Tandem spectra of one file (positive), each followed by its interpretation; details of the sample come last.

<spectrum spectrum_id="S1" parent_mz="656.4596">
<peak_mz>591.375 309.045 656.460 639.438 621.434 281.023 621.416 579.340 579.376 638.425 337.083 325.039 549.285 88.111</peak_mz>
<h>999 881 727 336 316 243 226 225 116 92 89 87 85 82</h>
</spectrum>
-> Precursor loses NH3 to 639.438. Low-mass fragments fit 88.111 C5H14N+. Elutes at 6.3 min.

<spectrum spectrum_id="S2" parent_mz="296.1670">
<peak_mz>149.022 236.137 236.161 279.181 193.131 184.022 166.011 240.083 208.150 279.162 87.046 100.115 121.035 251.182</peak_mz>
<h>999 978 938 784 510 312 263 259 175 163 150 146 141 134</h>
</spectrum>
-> Not annotated. Elutes at 0.4 min.

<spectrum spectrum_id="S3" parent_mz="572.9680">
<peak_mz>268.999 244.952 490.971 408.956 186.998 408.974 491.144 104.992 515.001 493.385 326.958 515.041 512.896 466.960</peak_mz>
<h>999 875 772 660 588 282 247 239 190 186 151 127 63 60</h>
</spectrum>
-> Likely inorganic or metal-containing ion. Elutes at 0.4 min.

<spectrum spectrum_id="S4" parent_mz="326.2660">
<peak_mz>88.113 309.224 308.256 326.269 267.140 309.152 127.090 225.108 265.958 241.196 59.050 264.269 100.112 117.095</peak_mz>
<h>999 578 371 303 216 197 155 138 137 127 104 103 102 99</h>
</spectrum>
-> Precursor loses H2O to 308.256. Low-mass fragments fit 100.112 C6H14N+, 88.113 C5H14N+, 59.050 C3H7O+. Elutes at 2.3 min.

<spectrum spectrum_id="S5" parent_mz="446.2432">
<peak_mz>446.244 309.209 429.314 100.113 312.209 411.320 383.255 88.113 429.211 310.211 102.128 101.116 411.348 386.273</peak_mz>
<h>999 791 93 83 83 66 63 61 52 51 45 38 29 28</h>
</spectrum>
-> Tentative formulas, best first: C25H37NO4P+ (score 0.33, explains 54%). Low-mass fragments fit 102.128 C6H16N+, 100.113 C6H14N+, 88.113 C5H14N+. Elutes at 3.1 min.

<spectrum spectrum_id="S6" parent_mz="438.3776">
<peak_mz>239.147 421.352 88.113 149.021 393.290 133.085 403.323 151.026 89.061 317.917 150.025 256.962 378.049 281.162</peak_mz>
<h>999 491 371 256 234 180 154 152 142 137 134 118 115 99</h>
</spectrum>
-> Precursor loses NH3 to 421.352. Low-mass fragments fit 89.061 C4H9O2+, 88.113 C5H14N+. Elutes at 5.2 min.

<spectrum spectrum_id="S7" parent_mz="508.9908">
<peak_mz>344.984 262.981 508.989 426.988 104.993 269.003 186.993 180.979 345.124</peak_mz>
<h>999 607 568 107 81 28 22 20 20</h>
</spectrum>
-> Likely inorganic or metal-containing ion. Elutes at 0.4 min.

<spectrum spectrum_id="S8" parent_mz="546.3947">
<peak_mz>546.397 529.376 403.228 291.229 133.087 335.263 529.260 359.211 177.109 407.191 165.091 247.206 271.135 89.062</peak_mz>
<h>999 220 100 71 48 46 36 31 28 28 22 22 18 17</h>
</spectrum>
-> Likely formula C29H52O8 ([M+NH4]+, ion C29H56NO8+). Elutes at 1.4 min.

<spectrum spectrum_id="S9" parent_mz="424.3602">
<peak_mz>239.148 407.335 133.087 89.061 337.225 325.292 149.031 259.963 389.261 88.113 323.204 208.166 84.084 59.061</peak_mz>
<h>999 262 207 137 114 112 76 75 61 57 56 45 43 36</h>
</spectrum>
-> Precursor loses NH3 to 407.335. Low-mass fragments fit 88.113 C5H14N+. Elutes at 6.5 min.

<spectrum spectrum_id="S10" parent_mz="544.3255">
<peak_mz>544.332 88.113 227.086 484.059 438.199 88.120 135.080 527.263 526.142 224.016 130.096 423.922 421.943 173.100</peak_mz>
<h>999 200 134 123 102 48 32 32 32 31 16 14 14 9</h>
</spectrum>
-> Low-mass fragments fit 130.096 C5H12N3O+, 88.113 C5H14N+. Elutes at 0.8 min.

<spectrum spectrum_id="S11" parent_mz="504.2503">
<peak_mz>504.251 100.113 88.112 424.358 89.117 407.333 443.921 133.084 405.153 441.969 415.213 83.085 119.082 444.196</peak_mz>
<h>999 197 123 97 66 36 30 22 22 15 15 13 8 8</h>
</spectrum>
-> Low-mass fragments fit 100.113 C6H14N+, 88.112 C5H14N+, 83.085 C6H11+. Elutes at 0.8 min.

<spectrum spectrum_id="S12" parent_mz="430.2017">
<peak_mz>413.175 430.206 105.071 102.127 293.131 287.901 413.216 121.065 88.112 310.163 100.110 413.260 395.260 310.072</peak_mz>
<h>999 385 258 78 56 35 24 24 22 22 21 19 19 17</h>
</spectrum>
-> Tentative formulas, best first: C27H28NO4+ (score 0.37, explains 65%); C24H29FNO5+ (score 0.22, explains 72%); C19H32N3O6S+ (score 0.12, explains 72%). Precursor loses NH3 to 413.175. Low-mass fragments fit 105.071 C8H9+, 102.127 C6H16N+. Elutes at 0.5 min.

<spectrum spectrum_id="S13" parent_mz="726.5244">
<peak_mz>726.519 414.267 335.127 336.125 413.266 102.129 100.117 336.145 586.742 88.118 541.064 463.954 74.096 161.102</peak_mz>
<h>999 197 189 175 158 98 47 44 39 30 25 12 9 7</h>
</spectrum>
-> Tentative formulas, best first: C37H77NO10P+ (score 0.34, explains 71%); C44H72NO7+ (score 0.11, explains 71%); C42H73NNaO7+ (score 0.09, explains 71%). Low-mass fragments fit 102.129 C6H16N+. Elutes at 5.0 min.

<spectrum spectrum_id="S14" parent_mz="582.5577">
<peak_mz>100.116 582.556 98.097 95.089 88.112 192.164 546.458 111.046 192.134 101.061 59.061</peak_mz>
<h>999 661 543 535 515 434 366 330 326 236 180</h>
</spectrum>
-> Low-mass fragments fit 101.061 C5H9O2+, 98.097 C6H12N+, 88.112 C5H14N+, 59.061 C2H7N2+. Elutes at 6.6 min.

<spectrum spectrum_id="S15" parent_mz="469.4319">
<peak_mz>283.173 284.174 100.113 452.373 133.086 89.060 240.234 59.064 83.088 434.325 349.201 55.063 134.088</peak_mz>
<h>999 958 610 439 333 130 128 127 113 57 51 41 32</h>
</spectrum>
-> Low-mass fragments fit 100.113 C6H14N+, 89.060 C4H9O2+. Elutes at 1.9 min.

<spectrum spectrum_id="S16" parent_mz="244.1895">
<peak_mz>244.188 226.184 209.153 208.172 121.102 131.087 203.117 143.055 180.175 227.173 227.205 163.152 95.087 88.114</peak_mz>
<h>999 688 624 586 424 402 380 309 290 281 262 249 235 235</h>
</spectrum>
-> Precursor loses H2O + NH3 to 209.153, CH2O2 + H2O to 180.175. Elutes at 3.0 min.

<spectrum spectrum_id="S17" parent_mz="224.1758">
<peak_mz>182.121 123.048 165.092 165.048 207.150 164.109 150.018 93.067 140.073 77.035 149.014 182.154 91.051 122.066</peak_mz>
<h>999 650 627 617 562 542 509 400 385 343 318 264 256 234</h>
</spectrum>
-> Precursor loses NH3 to 207.150. Elutes at 0.1 min.

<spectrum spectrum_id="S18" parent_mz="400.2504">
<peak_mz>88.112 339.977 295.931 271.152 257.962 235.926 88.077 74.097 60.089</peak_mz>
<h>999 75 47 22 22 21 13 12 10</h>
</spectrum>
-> Tentative formulas, best first: C21H38NO4S+ (score 0.52, explains 56%). Top candidate: [M+H]+ of C21H37NO4S. Low-mass fragments fit 88.112 C5H14N+. Elutes at 5.1 min.

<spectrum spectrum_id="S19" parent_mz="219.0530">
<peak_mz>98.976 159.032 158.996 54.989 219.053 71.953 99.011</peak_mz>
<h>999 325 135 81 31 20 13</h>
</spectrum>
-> Likely metal adduct ion. Elutes at 6.6 min.

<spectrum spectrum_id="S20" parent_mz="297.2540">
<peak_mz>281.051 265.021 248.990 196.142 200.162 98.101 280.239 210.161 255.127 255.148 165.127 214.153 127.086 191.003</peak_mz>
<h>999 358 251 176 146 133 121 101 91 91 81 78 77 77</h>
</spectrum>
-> Unassigned. Elutes at 0.8 min.

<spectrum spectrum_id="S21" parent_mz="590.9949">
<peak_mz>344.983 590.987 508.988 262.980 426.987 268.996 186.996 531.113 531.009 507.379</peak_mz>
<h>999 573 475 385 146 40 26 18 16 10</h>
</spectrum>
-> Likely inorganic or metal-containing ion. Elutes at 0.4 min.

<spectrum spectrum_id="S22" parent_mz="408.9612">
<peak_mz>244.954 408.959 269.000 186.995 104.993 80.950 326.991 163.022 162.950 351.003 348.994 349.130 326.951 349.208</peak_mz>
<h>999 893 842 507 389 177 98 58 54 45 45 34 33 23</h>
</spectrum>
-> Likely salt cluster ion: C8H12O8ClNa6+. Elutes at 0.4 min.

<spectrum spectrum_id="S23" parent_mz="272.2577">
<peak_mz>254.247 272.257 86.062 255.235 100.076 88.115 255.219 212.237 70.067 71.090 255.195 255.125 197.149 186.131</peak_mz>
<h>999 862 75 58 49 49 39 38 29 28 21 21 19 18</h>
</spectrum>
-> Tentative formulas, best first: C16H34NO2+ (score 0.91, explains 45%). Top candidate: [M+H]+ of C16H33NO2. If C16H34NO2+: peaks explained: 254.247 C16H32NO+, 100.076 C5H10NO+. Precursor loses H2O to 254.247. Elutes at 1.9 min.

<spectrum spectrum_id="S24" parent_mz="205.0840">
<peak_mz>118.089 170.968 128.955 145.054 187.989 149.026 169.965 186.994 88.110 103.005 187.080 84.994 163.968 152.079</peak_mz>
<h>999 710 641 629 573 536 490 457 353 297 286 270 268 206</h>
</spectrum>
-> Tentative composition C12H13O3+. The call may need more than this one scan. Some main peaks are unassigned, so the spectrum may be mixed. Elutes at 6.5 min.

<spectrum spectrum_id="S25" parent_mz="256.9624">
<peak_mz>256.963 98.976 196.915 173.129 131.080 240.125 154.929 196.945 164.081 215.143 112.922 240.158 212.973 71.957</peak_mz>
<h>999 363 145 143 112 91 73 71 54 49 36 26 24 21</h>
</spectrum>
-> Likely inorganic or metal-containing ion. Elutes at 1.3 min.

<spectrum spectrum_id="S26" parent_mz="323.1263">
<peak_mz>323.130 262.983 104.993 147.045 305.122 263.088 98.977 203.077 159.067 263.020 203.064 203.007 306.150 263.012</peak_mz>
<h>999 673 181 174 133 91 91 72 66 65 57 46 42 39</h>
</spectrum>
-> Tentative composition C20H19O4+. Elutes at 0.4 min.

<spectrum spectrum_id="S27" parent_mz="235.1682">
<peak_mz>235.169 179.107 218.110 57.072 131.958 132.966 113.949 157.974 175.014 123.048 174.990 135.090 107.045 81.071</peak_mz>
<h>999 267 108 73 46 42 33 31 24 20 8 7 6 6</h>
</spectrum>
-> Tentatively 3,5-Ditert-butyl-4-hydroxybenzaldehyde, CC(C)(C)c1cc(C=O)cc(C(C)(C)C)c1O or a related isomer (C15H22O2, [M+H]+). Elutes at 1.3 min.

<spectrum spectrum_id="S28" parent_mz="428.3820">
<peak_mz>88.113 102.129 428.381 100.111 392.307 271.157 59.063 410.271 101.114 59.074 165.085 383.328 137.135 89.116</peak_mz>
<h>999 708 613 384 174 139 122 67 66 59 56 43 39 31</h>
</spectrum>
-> Low-mass fragments fit 100.111 C6H14N+, 88.113 C5H14N+. Elutes at 1.3 min.

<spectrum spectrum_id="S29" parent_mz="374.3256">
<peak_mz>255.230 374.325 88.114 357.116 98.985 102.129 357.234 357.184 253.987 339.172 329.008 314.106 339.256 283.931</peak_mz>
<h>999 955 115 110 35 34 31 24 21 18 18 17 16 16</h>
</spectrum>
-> Tentative formulas, best first: C21H44NO4+ (score 0.38, explains 34%). Elutes at 1.2 min.

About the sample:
Source: Rattus norvegicus
Method: RP LC-QTOF
Material: lipid standards
Title: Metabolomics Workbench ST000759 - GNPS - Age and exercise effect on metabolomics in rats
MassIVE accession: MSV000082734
